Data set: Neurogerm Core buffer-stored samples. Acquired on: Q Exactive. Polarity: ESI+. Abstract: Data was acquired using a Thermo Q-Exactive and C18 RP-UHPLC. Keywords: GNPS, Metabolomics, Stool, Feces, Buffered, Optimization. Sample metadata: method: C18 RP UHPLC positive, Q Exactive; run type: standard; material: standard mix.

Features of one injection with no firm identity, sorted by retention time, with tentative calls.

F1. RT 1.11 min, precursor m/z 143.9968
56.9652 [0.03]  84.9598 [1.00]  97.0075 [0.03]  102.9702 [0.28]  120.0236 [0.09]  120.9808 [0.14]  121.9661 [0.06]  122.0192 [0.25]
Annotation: Reads as inorganic or metal-containing ion. Confidence 0.80.

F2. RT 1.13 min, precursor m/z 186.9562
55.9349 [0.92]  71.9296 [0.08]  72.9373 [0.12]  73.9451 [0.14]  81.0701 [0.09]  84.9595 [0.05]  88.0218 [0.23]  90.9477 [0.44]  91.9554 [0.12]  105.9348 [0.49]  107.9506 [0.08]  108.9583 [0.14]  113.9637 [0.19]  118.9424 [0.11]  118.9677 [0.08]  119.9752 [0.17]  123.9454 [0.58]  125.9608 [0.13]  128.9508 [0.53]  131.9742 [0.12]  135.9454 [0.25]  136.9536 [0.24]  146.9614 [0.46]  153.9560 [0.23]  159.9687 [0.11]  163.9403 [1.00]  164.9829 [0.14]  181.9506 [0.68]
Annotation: Reads as inorganic or metal-containing ion. Confidence 0.80.

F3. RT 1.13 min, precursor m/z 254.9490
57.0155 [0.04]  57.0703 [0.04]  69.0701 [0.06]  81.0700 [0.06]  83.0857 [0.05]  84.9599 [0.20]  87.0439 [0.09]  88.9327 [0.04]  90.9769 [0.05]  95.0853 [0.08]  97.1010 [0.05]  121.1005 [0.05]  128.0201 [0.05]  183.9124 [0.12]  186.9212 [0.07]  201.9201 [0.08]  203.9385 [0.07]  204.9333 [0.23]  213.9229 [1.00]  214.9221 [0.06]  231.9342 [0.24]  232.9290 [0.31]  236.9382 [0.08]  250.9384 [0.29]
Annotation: Reads as inorganic or metal-containing ion. Confidence 0.80.

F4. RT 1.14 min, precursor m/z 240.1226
57.0704 [0.09](C4H9+)  59.0496 [0.06](C3H7O+)  73.0286 [0.12](C3H5O2+)  73.0471 [0.05]  82.8924 [0.05]  89.0597 [0.54](C4H9O2+)  91.0573 [0.14]  95.0857 [0.07](C7H11+)  99.0796 [0.05](C6H11O+)  105.0334 [0.27](C7H5O+)  132.8803 [0.06]  133.0861 [0.29](C6H13O3+)  178.0862 [0.11](C10H12NO2+)  194.1181 [0.06](C11H16NO2+)  194.9434 [0.51]  195.1222 [0.43]  217.9599 [0.38]  221.0844 [0.08]  222.1129 [1.00](C12H16NO3+)  240.1230 [0.54](C12H18NO4+ precursor)
Annotation: Best ion formula, uncertain: C12H18NO4+. Confidence 0.56.

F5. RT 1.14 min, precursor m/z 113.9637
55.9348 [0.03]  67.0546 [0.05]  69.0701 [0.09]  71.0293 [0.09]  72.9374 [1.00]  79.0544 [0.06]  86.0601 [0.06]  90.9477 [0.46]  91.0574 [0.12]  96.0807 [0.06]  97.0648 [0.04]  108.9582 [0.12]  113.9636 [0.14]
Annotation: Reads as iron adduct ion (FeC2H4NO+). Confidence 0.97.

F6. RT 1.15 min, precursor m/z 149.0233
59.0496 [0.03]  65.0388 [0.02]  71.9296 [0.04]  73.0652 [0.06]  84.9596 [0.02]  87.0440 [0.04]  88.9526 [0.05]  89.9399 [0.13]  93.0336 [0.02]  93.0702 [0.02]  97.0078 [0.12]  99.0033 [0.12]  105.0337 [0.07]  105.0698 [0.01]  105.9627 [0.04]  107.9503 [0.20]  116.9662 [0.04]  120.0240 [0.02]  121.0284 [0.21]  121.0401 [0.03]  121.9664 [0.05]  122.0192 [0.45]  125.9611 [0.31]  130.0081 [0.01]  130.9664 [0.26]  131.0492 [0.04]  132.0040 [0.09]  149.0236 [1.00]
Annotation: Best ion formula, uncertain: C8H5O3+. This spectrum alone may not be enough to confirm it.

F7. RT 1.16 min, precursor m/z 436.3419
57.0703 [0.10](C4H9+)  71.0858 [0.17](C5H11+)  149.0234 [1.00](C8H5O3+)  150.0266 [0.03]  167.0340 [0.15](C8H7O4+)
Annotation: Ion C26H46NO4+, likely [M+NH4]+ of C26H42O4; structure open. Likely class: Benzene and substituted derivatives. Confidence 0.92.
Possible structures for C26H42O4 [M+NH4]+ (probability): 0.11 Dinonyl phthalate, CCCCCCCCCOC(=O)c1ccccc1C(=O)OCCCCCCCCC; 0.05 Octyl decyl phthalate, CCCCCCCCCCOC(=O)c1ccccc1C(=O)OCCCCCCCC; 0.04 1-O-heptyl 2-O-undecyl benzene-1,2-dicarboxylate, CCCCCCCCCCCOC(=O)c1ccccc1C(=O)OCCCCCCC; 0.03 bis(2-ethylheptyl) benzene-1,2-dicarboxylate, CCCCCC(CC)COC(=O)c1ccccc1C(=O)OCC(CC)CCCCC; 0.77 something else

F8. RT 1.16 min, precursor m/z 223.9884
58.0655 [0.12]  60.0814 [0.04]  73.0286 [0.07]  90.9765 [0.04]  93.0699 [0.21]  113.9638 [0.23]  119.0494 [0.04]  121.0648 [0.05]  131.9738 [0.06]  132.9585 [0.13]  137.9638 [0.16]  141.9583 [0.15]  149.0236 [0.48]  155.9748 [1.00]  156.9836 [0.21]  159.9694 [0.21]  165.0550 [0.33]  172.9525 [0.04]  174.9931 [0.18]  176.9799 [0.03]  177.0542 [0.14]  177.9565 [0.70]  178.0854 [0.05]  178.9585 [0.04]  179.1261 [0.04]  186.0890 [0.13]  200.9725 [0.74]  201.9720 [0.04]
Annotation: Reads as inorganic or metal-containing ion. Confidence 0.80.

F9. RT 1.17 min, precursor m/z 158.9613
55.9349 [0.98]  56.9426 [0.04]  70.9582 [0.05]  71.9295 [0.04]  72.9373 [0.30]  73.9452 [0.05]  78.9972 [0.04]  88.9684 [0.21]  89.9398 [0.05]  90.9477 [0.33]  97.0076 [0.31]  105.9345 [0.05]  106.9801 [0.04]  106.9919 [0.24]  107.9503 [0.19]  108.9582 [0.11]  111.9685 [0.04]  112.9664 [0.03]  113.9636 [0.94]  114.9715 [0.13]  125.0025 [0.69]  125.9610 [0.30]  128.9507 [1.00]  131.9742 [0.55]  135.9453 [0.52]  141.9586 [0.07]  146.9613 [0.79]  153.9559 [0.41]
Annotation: Reads as inorganic or metal-containing ion. Confidence 0.80.

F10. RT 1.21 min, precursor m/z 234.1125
84.9594 [0.02]  111.0440 [0.07](C6H7O2+)  155.0705 [0.06](C8H11O3+)  173.0807 [0.09]  206.0811 [0.68](C11H12NO3+)  210.9498 [0.05]  217.1071 [0.24]  234.1124 [1.00](C13H16NO3+ precursor)
Annotation: Best ion formula, uncertain: C13H16NO3+. Confidence 0.60.

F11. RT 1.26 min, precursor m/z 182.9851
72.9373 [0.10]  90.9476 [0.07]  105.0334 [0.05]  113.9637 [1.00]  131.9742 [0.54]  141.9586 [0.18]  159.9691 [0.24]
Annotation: Reads as inorganic or metal-containing ion. Confidence 0.80.

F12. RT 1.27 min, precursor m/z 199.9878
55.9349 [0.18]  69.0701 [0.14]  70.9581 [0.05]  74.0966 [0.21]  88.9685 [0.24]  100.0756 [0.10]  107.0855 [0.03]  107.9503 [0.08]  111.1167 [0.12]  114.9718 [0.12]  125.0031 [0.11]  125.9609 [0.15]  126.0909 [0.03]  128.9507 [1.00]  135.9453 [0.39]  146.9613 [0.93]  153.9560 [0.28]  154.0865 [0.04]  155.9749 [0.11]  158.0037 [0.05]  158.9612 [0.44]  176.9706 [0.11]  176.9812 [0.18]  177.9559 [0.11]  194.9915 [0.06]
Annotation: Reads as inorganic or metal-containing ion. Confidence 0.80.

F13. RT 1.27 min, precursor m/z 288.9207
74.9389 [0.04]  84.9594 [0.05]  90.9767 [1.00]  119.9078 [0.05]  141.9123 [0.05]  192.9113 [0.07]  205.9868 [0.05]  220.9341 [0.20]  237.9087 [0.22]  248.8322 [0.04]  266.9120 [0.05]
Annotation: Reads as inorganic or metal-containing ion. Confidence 0.80.

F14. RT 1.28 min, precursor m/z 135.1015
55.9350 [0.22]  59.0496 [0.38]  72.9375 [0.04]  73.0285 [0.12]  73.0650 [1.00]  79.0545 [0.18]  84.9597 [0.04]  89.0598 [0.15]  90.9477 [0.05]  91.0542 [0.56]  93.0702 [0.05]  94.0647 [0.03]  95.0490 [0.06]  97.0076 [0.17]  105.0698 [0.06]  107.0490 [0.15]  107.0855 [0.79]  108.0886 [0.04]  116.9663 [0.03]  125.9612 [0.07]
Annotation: Ion C6H15O3+, likely [M+H]+ of C6H14O3; structure open.

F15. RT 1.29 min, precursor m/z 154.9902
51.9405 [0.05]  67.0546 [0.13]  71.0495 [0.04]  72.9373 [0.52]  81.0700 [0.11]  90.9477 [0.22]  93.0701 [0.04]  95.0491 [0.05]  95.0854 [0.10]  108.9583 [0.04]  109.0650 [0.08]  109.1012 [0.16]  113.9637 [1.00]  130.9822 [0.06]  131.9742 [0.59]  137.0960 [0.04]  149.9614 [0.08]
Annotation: Reads as inorganic or metal-containing ion. Confidence 0.80.

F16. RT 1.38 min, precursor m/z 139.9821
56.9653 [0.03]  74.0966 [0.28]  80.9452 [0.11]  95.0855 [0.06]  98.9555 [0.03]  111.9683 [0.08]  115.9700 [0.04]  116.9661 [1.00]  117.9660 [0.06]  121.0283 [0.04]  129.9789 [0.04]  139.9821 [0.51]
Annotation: Reads as inorganic or metal-containing ion. This scan alone may not settle the call. Confidence 0.78.

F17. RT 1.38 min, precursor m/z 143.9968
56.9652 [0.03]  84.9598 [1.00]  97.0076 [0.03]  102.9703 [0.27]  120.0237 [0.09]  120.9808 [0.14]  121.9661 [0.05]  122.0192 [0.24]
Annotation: Reads as inorganic or metal-containing ion. Confidence 0.80.

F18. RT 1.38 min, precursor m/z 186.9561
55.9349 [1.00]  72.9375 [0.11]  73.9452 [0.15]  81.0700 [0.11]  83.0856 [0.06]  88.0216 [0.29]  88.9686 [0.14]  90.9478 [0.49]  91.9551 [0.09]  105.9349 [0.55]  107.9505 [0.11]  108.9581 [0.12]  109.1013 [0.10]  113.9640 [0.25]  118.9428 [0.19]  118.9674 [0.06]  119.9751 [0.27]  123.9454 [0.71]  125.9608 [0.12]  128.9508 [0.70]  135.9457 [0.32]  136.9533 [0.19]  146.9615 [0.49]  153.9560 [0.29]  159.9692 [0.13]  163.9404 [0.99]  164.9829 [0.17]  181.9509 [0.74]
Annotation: Reads as inorganic or metal-containing ion. Confidence 0.80.

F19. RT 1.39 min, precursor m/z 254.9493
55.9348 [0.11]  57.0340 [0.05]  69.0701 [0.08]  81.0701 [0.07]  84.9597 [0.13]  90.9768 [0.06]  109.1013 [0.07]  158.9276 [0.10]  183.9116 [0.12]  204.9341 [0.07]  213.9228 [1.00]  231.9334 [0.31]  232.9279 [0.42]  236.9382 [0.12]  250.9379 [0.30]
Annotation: Reads as inorganic or metal-containing ion. Confidence 0.80.
